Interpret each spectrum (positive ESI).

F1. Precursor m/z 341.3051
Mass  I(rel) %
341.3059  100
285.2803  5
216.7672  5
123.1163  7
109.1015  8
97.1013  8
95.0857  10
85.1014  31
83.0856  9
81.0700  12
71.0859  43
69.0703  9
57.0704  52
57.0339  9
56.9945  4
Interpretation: Probably MG 18:0, C21H42O4, as [M+H-H2O]+. Estimated probability 0.80. Retention 9.9 min.
Assigned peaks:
57.0339 = C3H5O+
57.0704 = C4H9+
69.0703 = C5H9+
71.0859 = C5H11+
81.0700 = C6H9+
83.0856 = C6H11+
85.1014 = C6H13+
95.0857 = C7H11+
97.1013 = C7H13+
109.1015 = C8H13+
123.1163 = C9H15+
285.2803 = C18H37O2+
341.3059 = C21H41O3+ (precursor)

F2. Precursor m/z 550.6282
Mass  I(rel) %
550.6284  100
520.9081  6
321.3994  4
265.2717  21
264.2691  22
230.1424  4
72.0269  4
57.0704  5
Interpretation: Ion formula C38H80N+; adduct and structure open. Retention 9.9 min.

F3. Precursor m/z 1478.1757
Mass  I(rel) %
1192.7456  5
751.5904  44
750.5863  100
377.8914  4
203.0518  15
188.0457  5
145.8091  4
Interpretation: Best ion formula, uncertain: C84H162N2NaO16+. This ion alone may not settle the call. Much of the strong signal is not assigned to this ion. Retention 10.0 min.

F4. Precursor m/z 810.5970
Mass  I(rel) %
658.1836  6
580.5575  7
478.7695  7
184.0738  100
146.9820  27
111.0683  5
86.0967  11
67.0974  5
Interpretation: Best ion formula, uncertain: C44H86NNaO8P+. Likely class: Glycerophospholipids. This ion alone may not settle the call. Estimated probability 0.89. Retention 10.1 min.
Assigned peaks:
86.0967 = C5H12N+
146.9820 = C2H5NaO4P+

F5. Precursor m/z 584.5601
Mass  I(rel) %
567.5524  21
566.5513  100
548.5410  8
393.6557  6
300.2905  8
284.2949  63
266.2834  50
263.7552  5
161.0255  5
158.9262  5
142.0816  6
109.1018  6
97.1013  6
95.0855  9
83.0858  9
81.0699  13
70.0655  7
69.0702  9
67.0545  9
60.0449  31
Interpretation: Ion C36H74NO4+, likely [M+H]+ of C36H73NO4; structure open. Likely class: Sphingolipids. Estimated probability 0.97. Retention 10.1 min.
Assigned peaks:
60.0449 = C2H6NO+
67.0545 = C5H7+
69.0702 = C5H9+
70.0655 = C4H8N+
81.0699 = C6H9+
83.0858 = C6H11+
95.0855 = C7H11+
97.1013 = C7H13+
109.1018 = C8H13+
266.2834 = C18H36N+
284.2949 = C18H38NO+
300.2905 = C18H38NO2+
548.5410 = C36H70NO2+
566.5513 = C36H72NO3+

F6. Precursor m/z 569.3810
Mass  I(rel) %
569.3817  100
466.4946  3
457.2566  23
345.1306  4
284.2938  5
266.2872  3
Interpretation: Tentatively Tris(2-ethylhexyl)trimellitate, CCCCC(CC)COC(=O)c1ccc(C(=O)OCC(CC)CCCC)c(C(=O)OCC(CC)CCCC)c1 or a related isomer (C33H54O6, [M+Na]+). Likely class: Benzene and substituted derivatives. Estimated probability 0.65. Retention 10.1 min.
Candidates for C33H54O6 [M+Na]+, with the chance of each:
Tris(2-ethylhexyl)trimellitate, CCCCC(CC)COC(=O)c1ccc(C(=O)OCC(CC)CCCC)c(C(=O)OCC(CC)CCCC)c1 (0.65)
trioctyl benzene-1,2,4-tricarboxylate, CCCCCCCCOC(=O)c1ccc(C(=O)OCCCCCCCC)c(C(=O)OCCCCCCCC)c1 (0.10)
trioctan-2-yl benzene-1,2,4-tricarboxylate, CCCCCCC(C)OC(=O)c1ccc(C(=O)OC(C)CCCCCC)c(C(=O)OC(C)CCCCCC)c1 (0.04)
not listed (0.21)
Assigned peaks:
345.1306 = C17H22NaO6+
457.2566 = C25H38NaO6+
569.3817 = C33H54NaO6+ (precursor)

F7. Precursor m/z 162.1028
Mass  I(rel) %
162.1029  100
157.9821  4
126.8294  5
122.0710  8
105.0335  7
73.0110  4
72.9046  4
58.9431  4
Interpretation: Ion formula C9H12N3+; adduct and structure open. This scan alone may not settle the call. Retention 10.3 min.

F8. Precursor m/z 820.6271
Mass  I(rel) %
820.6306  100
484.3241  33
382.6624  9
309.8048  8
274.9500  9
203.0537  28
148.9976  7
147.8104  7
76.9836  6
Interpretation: Ion C46H87NNaO9+, likely [M+Na]+ of C46H87NO9; structure open. Likely class: Sphingolipids. Estimated probability 0.72. Retention 10.4 min.
Assigned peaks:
203.0537 = C6H12NaO6+
484.3241 = C24H47NNaO7+
820.6306 = C46H87NNaO9+ (precursor)

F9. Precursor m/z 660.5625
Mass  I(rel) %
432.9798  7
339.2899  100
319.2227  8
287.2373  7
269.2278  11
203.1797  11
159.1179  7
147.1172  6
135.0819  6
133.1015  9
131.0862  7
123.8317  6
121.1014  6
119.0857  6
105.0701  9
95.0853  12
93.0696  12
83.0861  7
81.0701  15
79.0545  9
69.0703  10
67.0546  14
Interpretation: Small ions: 147.1172 C11H15+, 133.1015 C10H13+, 131.0862 C10H11+, 121.1014 C9H13+, 119.0857 C9H11+, 105.0701 C8H9+, 95.0853 C7H11+, 93.0696 C7H9+, 83.0861 C6H11+, 81.0701 C6H9+, 79.0545 C6H7+, 69.0703 C5H9+, 67.0546 C5H7+. Retention 10.6 min.

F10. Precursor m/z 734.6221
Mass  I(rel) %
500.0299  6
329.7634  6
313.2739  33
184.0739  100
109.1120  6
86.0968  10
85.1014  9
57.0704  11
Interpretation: Small ions: 86.0968 C5H12N+, 85.1014 C6H13+, 57.0704 C4H9+. Candidate ion formulas, none certain: C45H85NO4P+, score 0.19. Retention 10.8 min.

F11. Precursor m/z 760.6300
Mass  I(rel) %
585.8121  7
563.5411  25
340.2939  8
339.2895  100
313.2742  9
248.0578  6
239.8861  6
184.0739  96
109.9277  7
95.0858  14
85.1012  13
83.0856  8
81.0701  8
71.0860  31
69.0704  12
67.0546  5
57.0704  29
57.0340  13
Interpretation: Small ions: 95.0858 C7H11+, 85.1012 C6H13+, 83.0856 C6H11+, 81.0701 C6H9+, 71.0860 C5H11+, 69.0704 C5H9+, 67.0546 C5H7+, 57.0704 C4H9+, 57.0340 C3H5O+. Retention 10.8 min.

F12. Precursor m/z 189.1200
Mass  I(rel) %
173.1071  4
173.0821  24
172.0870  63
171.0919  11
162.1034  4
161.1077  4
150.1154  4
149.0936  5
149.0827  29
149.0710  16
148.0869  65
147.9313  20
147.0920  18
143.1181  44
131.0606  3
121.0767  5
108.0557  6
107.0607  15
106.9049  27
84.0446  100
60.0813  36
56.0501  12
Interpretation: Small ions: 60.0813 C3H10N+. Retention 11.8 min.

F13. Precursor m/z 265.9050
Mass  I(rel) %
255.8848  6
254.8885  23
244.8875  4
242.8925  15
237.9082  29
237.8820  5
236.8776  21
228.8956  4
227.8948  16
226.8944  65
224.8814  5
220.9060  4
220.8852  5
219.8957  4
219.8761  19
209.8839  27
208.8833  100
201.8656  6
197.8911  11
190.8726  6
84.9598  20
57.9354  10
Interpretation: Likely inorganic or metal-containing ion. Estimated probability 0.65. Retention 12.1 min.

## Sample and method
Organism: Mus musculus
Acquired on: Q Exactive
Preparation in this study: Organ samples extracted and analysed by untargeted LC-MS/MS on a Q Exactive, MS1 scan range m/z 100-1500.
Sex: female
Material: brain
Study: ABX 3D Mouse Plates 22-28
Accession: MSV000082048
